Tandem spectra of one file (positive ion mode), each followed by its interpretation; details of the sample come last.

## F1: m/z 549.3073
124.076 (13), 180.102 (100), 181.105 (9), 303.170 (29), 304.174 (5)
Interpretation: By mass alone: 124.076 C7H10NO+. Candidate ion formulas, none certain: C31H41N4O5+ 0.25. RT 3.7 min.

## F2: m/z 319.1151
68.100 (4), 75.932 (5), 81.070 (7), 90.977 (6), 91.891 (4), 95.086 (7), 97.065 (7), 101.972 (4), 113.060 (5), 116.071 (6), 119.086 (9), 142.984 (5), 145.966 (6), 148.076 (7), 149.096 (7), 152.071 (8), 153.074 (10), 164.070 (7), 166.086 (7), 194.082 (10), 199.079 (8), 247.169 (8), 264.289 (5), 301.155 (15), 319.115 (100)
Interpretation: Composition C15H20NaO6+; not identified further. Another ion of the same compound would help confirm this. RT 3.2 min.

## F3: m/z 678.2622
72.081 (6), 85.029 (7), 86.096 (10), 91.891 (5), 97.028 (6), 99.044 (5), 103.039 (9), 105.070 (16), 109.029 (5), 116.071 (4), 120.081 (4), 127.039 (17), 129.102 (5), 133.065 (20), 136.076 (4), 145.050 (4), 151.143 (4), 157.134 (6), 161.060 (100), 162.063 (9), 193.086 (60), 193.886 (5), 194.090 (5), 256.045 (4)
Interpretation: By mass alone: 157.134 C8H17N2O+, 127.039 C6H7O3+, 105.070 C8H9+, 103.039 C4H7O3+, 97.028 C5H5O2+, 86.096 C5H12N+, 85.029 C4H5O2+, 72.081 C4H10N+. RT 2.8 min.

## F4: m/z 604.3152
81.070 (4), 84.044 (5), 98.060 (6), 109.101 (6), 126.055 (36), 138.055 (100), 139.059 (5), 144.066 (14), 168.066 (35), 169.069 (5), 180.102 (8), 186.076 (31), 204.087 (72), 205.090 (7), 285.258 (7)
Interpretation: By mass alone: 168.066 C8H10NO3+, 144.066 C6H10NO3+, 138.055 C7H8NO2+, 126.055 C6H8NO2+, 109.101 C8H13+, 98.060 C5H8NO+, 84.044 C4H6NO+. RT 3.5 min.

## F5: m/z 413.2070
126.022 (4), 151.075 (13, C9H11O2+), 288.123 (100, C16H18NO4+ (C7H11NO lost)), 289.126 (17)
Interpretation: Best ion formula, uncertain: C23H29N2O5+. A better scan would help confirm this. Confidence 0.73. RT 3.6 min.

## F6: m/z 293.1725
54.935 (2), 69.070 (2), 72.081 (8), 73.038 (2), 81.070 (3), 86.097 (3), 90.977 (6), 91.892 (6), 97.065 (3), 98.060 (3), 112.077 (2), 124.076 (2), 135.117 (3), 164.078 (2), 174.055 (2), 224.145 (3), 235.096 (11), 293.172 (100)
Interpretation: By mass alone: 135.117 C10H15+, 98.060 C5H8NO+, 97.065 C6H9O+, 86.097 C5H12N+, 81.070 C6H9+, 72.081 C4H10N+, 69.070 C5H9+. RT 2.7 min.

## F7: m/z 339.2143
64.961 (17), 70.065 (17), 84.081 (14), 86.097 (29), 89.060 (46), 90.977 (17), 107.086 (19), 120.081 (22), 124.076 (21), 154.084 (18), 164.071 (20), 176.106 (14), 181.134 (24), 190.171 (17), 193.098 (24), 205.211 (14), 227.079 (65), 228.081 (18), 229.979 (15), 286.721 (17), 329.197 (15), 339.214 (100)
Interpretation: By mass alone: 124.076 C7H10NO+, 120.081 C8H10N+, 107.086 C8H11+, 89.060 C4H9O2+, 86.097 C5H12N+, 84.081 C5H10N+, 70.065 C4H8N+. RT 2.8 min.

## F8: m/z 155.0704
51.940 (1), 55.055 (2, C4H7+ (C4H4O3 lost)), 67.055 (3, C5H7+ (C3H4O3 lost)), 72.937 (10), 79.054 (4, C6H7+ (C2H4O3 lost)), 81.070 (17, C6H9+ (C2H2O3 lost)), 83.049 (21, C5H7O+ (C3H4O2 lost)), 85.945 (2), 86.097 (2), 90.948 (4), 91.890 (1), 93.070 (1, C7H9+ (CH2O3 lost)), 95.049 (1, C6H7O+ (C2H4O2 lost)), 95.060 (1), 95.085 (3), 97.065 (2, C6H9O+ (C2H2O2 lost)), 102.948 (1), 109.065 (7, C7H9O+ (CH2O2 lost)), 109.101 (5), 113.060 (1, C6H9O2+ (C2H2O lost)), 113.964 (24), 127.076 (2, C7H11O2+ (CO lost)), 128.107 (1), 131.951 (1), 131.975 (5), 149.961 (2), 155.070 (100, precursor)
Interpretation: Composition C8H11O3+; not identified further. Confidence 1.00. RT 3.0 min.
Chance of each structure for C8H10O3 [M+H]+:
  hexahydrophthalic anhydride, O=C1OC(=O)C2CCCCC12, p=0.30
  none of these, p=0.70

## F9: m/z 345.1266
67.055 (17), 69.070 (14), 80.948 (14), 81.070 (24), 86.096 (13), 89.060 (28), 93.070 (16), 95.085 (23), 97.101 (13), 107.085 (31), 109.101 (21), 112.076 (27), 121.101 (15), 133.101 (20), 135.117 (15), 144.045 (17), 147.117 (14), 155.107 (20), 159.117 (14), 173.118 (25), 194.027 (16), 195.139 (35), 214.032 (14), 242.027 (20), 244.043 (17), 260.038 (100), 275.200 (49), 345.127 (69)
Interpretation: By mass alone: 159.117 C12H15+, 155.107 C9H15O2+, 147.117 C11H15+, 135.117 C10H15+, 133.101 C10H13+, 121.101 C9H13+, 112.076 C6H10NO+, 109.101 C8H13+, 107.085 C8H11+, 97.101 C7H13+, 95.085 C7H11+, 93.070 C7H9+, 89.060 C4H9O2+, 86.096 C5H12N+, 81.070 C6H9+, 69.070 C5H9+, 67.055 C5H7+. RT 3.7 min.

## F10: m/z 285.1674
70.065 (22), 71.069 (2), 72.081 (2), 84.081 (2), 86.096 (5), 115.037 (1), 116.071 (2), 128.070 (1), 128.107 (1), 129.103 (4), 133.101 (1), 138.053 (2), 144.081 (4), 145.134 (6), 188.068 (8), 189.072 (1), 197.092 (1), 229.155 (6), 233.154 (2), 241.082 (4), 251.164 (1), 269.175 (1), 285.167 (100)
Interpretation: By mass alone: 145.134 C7H17N2O+, 144.081 C10H10N+, 129.103 C6H13N2O+, 86.096 C5H12N+, 84.081 C5H10N+, 72.081 C4H10N+, 70.065 C4H8N+. RT 2.3 min.

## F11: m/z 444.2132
70.065 (17, C4H8N+), 72.081 (75, C4H10N+), 84.081 (10, C5H10N+), 86.097 (27, C5H12N+), 101.071 (5, C4H9N2O+), 110.071 (4, C5H8N3+), 129.066 (6, C5H9N2O2+), 129.102 (13, C6H13N2O+), 136.076 (100, C8H10NO+), 137.079 (9), 141.102 (6, C7H13N2O+), 157.134 (4, C8H17N2O+), 159.113 (20, C7H15N2O2+), 182.081 (5, C9H12NO3+), 185.165 (4, C10H21N2O+), 187.108 (9, C8H15N2O3+), 198.088 (15, C8H12N3O3+), 199.181 (5, C11H23N2O+), 216.098 (7, C8H14N3O4+), 231.170 (5, C11H23N2O3+), 235.144 (45, C13H19N2O2+), 236.148 (9), 263.139 (10, C14H19N2O3+ (C9H11NO3 lost)), 269.160 (12), 297.155 (19), 315.166 (4), 345.145 (5, C18H21N2O5+ (C5H9NO lost))
Interpretation: [M+H]+ of C23H29N3O6; a weak lead is Val-Tyr-Tyr, CC(C)C(N)C(=O)NC(Cc1ccc(O)cc1)C(=O)NC(Cc1ccc(O)cc1)C(=O)O or something close to it. Confidence 0.53. RT 2.3 min.
Chance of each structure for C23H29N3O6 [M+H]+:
  Val-Tyr-Tyr, CC(C)C(N)C(=O)NC(Cc1ccc(O)cc1)C(=O)NC(Cc1ccc(O)cc1)C(=O)O, p=0.53
  Tyr-Val-Tyr, CC(C)C(NC(=O)C(N)Cc1ccc(O)cc1)C(=O)NC(Cc1ccc(O)cc1)C(=O)O, p=0.04
  none of these, p=0.43

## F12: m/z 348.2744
60.045 (100, C2H6NO+), 65.015 (5), 70.065 (7, C4H8N+), 81.070 (7, C6H9+), 84.081 (9, C5H10N+), 86.097 (54, C5H12N+), 95.085 (13, C7H11+), 105.070 (7, C8H9+), 117.070 (7, C9H9+), 118.844 (6), 120.081 (27, C8H10N+), 121.101 (7, C9H13+), 124.076 (6, C7H10NO+), 142.123 (5, C8H16NO+), 147.117 (6, C11H15+), 149.060 (11, C9H9O2+ (C9H29NO3 lost)), 157.133 (58), 164.069 (6), 166.086 (24, C9H12NO2+ (C9H26O3 lost)), 173.217 (5), 185.129 (24), 191.119 (8), 193.148 (6), 225.205 (5), 247.921 (5), 330.265 (29, C18H36NO4+ (H2O lost)), 333.906 (6), 348.275 (58, precursor)
Interpretation: Best ion formula, uncertain: C18H38NO5+. Confidence 0.55. RT 2.8 min.

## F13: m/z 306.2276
69.070 (12, C5H9+), 70.065 (100, C4H8N+), 112.087 (43), 116.071 (20, C5H10NO2+ (C10H22O3 lost)), 121.101 (11, C9H13+ (C6H19NO5 lost)), 126.038 (23), 133.101 (12, C10H13+ (C5H19NO5 lost)), 139.021 (18), 159.117 (36, C12H15+ (C3H17NO5 lost)), 163.123 (13), 165.037 (62), 177.128 (48, C12H17O+ (C3H15NO4 lost)), 188.071 (27), 189.165 (14, C14H21+ (CH11NO5 lost)), 195.139 (26, C12H19O2+ (C3H13NO3 lost)), 197.865 (13), 199.149 (13), 205.098 (15), 206.063 (18), 211.097 (11), 217.159 (39, C15H21O+ (H11NO4 lost)), 235.170 (26, C15H23O2+ (H9NO3 lost)), 253.180 (46, C15H25O3+ (2 H2O + NH3 lost)), 267.168 (20), 278.043 (11), 291.227 (11)
Interpretation: Best ion formula, uncertain: C15H32NO5+. Confidence 0.80. RT 2.3 min.

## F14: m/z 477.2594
69.070 (5, C5H9+), 73.029 (20, C3H5O2+), 81.070 (7, C6H9+), 95.085 (5, C7H11+), 107.085 (5, C8H11+), 146.060 (8, C9H8NO+), 147.055 (12, C8H7N2O+), 158.060 (5, C10H8NO+), 170.060 (5, C11H8NO+), 184.076 (7, C12H10NO+), 188.069 (17), 202.084 (6), 212.071 (11, C13H10NO2+), 219.077 (6, C11H11N2O3+), 268.170 (6, C18H22NO+), 282.185 (6, C19H24NO+ (C6H13NO6 lost)), 284.201 (15, C19H26NO+ (C6H11NO6 lost)), 285.195 (23), 286.199 (7), 292.169 (9), 299.211 (5), 310.180 (19, C20H24NO2+ (C5H13NO5 lost)), 327.207 (19, C20H27N2O2+ (C5H10O5 lost)), 328.191 (11, C20H26NO3+ (C5H11NO4 lost)), 345.217 (100, C20H29N2O3+ (C5H8O4 lost)), 346.220 (20), 353.123 (7), 380.330 (5)
Interpretation: Ion C25H37N2O7+, likely [M+H]+ of C25H36N2O7; structure open. A better scan would help confirm this. Confidence 0.79. RT 3.7 min.

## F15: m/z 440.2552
70.065 (33, C4H8N+), 72.081 (100, C4H10N+), 73.085 (8), 84.081 (29, C5H10N+), 86.097 (22, C5H12N+), 91.890 (11), 110.071 (8, C5H8N3+), 112.113 (10, C7H14N+), 116.071 (11, C5H10NO2+), 120.081 (33, C8H10N+), 124.076 (9, C7H10NO+), 136.076 (20, C8H10NO+), 137.060 (11, C8H9O2+), 143.956 (8), 156.077 (8, C6H10N3O2+), 164.108 (10, C10H14NO+), 198.092 (20, C13H12NO+), 206.118 (39, C12H16NO2+), 207.053 (8), 210.113 (25, C11H16NO3+), 245.132 (9, C19H17+ (C6H17N3O4 lost)), 246.112 (9, C14H16NO3+ (C11H18N2O lost)), 264.123 (8, C14H18NO4+ (C11H16N2 lost)), 351.169 (9), 357.181 (61, C20H25N2O4+ (C5H9N lost)), 387.192 (9), 423.228 (11, C25H31N2O4+ (NH3 lost)), 440.254 (97, precursor)
Interpretation: Ion C25H34N3O4+, likely [M+H]+ of C25H33N3O4; structure open. A better scan would help confirm this. Confidence 0.88. RT 2.6 min.
Chance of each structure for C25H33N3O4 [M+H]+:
  O=C(C=Cc1ccc(O)cc1)NCCCCNCCCNC(=O)CCc1ccc(O)cc1 (in silico), p=0.13
  none of these, p=0.87

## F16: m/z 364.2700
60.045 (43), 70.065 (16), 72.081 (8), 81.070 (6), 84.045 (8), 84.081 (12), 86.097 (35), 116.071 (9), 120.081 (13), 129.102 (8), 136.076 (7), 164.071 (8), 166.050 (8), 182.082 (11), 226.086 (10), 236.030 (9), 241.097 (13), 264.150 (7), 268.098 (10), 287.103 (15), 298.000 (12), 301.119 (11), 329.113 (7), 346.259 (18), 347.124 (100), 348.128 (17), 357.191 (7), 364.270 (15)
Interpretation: Mass differences fit H2O to 346.259. By mass alone: 136.076 C8H10NO+, 129.102 C6H13N2O+, 120.081 C8H10N+, 116.071 C5H10NO2+, 86.097 C5H12N+, 84.081 C5H10N+, 84.045 C4H6NO+, 81.070 C6H9+, 72.081 C4H10N+, 70.065 C4H8N+, 60.045 C2H6NO+. RT 2.4 min.

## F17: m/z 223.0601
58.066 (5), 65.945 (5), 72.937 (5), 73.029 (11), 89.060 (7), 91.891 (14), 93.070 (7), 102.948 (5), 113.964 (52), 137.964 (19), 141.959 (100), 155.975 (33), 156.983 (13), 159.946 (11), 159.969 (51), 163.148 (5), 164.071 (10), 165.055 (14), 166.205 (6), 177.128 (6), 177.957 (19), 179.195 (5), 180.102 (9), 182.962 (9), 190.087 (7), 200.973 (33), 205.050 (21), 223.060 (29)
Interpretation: Best ion formula, uncertain: C11H11O5+. This spectrum alone may not be enough to confirm it. Much of the strong signal is not assigned to this ion. RT 3.3 min.

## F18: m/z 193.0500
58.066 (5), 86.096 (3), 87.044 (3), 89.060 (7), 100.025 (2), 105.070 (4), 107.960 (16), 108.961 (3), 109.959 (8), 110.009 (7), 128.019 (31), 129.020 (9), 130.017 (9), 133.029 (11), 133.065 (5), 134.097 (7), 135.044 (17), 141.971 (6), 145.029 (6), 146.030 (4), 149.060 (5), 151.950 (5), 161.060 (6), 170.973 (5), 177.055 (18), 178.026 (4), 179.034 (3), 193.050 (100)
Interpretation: Mass differences fit CO2 to 149.060, C2H4O2 to 133.029. By mass alone: 105.070 C8H9+, 87.044 C4H7O2+, 58.066 C3H8N+. RT 2.8 min.

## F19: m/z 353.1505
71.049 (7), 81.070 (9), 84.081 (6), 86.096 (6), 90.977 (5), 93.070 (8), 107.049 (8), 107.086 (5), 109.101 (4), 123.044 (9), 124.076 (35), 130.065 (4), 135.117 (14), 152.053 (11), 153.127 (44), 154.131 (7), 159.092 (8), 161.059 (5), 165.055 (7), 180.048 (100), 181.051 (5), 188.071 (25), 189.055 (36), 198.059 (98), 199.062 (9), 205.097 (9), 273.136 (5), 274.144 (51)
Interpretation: Best ion formula, uncertain: C20H21N2O4+. A better scan would help confirm this. Much of the strong signal is not assigned to this ion. RT 3.5 min.

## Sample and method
Species: Homo sapiens
Acquired on: Q Exactive
Study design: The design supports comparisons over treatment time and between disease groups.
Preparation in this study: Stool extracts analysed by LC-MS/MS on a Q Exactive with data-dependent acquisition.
Sample metadata: time: week 2; material: feces; clinical group: Crohn's disease
Study: Untargeted Metabolomics Samples UCSD
Keywords: untargeted metabolomics, LCMS
